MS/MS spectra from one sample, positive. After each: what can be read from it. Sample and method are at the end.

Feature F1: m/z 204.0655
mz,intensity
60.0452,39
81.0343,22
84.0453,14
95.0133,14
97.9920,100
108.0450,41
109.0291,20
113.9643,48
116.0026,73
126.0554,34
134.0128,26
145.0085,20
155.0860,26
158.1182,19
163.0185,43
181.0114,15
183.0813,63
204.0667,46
Fragments with one fitting formula: 126.0554 C6H8NO2+, 109.0291 C6H5O2+, 108.0450 C6H6NO+, 95.0133 C5H3O2+, 84.0453 C4H6NO+, 81.0343 C5H5O+, 60.0452 C2H6NO+. Elutes at 11.3 min.

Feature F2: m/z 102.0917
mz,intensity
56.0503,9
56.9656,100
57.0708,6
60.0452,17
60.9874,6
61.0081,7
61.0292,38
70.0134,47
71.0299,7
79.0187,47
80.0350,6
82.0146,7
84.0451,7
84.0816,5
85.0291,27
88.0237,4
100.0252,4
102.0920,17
Ion formula probably C5H12NO+. The call may need more than this one scan. Much of the strong signal is not assigned to this ion. Elutes at 11.2 min.

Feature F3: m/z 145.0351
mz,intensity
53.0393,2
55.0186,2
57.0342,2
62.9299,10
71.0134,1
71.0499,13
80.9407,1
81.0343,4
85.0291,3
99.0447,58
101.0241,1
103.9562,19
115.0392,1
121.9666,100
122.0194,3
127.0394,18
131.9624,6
No confident match or formula. Elutes at 11.3 min.

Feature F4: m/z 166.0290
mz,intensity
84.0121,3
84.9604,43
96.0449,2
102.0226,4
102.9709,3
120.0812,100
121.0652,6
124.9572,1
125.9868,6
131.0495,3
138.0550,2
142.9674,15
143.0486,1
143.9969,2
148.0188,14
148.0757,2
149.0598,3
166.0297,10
Mass differences fit H2O to 148.0188. Elutes at 11.2 min.

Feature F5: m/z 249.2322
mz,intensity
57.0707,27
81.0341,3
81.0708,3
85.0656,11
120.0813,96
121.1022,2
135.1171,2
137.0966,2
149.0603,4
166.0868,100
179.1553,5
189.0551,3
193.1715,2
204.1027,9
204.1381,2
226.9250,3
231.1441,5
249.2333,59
Fragments with one fitting formula: 120.0813 C8H10N+, 57.0707 C4H9+. Elutes at 11.2 min.

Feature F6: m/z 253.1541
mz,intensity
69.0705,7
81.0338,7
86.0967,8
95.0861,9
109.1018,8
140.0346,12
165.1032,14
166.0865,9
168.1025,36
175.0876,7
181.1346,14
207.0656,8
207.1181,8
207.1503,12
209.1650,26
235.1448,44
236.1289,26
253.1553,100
Ion formula probably C13H21N2O3+. A better scan would help confirm this. Confidence 0.84. Elutes at 11.3 min.
Annotated peaks: 253.1553 C13H21N2O3+ (precursor); 236.1289 C13H18NO3+ (loss of NH3); 235.1448 C13H19N2O2+ (loss of H2O); 209.1650 C12H21N2O+ (loss of CO2); 207.1503 C12H19N2O+ (loss of CH2O2); 181.1346 C10H17N2O+ (loss of C3H4O2); 175.0876 C10H11N2O+ (loss of C3H10O2); 168.1025 C9H14NO2+ (loss of C4H7NO); 166.0865 C9H12NO2+ (loss of C4H9NO); 165.1032 C9H13N2O+ (loss of C4H8O2); 140.0346 C6H6NO3+; 109.1018 C8H13+; 95.0861 C7H11+; 86.0967 C5H12N+; 81.0338 C5H5O+; 69.0705 C5H9+

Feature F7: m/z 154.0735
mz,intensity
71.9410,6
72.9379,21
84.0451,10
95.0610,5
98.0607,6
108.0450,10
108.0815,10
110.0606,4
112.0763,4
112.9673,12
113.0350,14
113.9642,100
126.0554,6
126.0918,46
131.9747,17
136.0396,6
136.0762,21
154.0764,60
Fragments with one fitting formula: 126.0554 C6H8NO2+, 113.0350 C4H5N2O2+, 108.0815 C7H10N+, 108.0450 C6H6NO+, 98.0607 C5H8NO+, 84.0451 C4H6NO+. Elutes at 11.3 min.

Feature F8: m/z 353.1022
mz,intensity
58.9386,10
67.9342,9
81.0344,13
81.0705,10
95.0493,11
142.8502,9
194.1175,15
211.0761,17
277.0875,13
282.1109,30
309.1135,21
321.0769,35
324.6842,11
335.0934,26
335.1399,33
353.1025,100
Mass differences fit H2O to 335.0934, CH4O to 321.0769, CO2 to 309.1135. Fragments with one fitting formula: 95.0493 C6H7O+, 81.0705 C6H9+, 81.0344 C5H5O+. Elutes at 11.3 min.

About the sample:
Source given for the study: cereal vinegar sediment (food)
MS platform: Q Exactive HF-X
Preparation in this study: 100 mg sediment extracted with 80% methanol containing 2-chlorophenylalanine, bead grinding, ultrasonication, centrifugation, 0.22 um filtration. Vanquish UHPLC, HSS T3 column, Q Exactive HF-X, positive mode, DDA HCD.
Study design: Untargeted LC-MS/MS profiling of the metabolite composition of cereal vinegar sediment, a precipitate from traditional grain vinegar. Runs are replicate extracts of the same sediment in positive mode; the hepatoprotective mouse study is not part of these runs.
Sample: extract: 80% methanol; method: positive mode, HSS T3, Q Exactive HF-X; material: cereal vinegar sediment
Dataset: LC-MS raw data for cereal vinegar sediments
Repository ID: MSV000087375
